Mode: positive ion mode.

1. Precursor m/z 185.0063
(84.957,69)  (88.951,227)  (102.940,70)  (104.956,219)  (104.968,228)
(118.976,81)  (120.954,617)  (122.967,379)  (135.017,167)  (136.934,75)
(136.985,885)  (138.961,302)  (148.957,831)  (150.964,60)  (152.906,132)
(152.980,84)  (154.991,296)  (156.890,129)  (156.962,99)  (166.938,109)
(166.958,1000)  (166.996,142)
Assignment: Reads as inorganic or metal-containing ion. Observed at 24.4 min.

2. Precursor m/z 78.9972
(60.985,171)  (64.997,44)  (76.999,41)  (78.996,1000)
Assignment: Reads as inorganic or metal-containing ion. A better scan would help confirm this. Observed at 24.4 min.

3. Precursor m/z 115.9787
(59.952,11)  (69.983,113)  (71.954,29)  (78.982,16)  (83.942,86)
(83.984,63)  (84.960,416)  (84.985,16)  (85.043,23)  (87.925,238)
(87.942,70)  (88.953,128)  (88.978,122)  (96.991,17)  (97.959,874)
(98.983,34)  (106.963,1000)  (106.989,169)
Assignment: Reads as inorganic or metal-containing ion. Observed at 24.4 min.

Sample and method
Instrument: 6545 Q-TOF LC/MS
Preparation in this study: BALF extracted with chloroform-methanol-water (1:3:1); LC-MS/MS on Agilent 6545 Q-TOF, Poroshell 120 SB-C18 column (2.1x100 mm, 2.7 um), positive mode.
Run type: pooled QC
Study: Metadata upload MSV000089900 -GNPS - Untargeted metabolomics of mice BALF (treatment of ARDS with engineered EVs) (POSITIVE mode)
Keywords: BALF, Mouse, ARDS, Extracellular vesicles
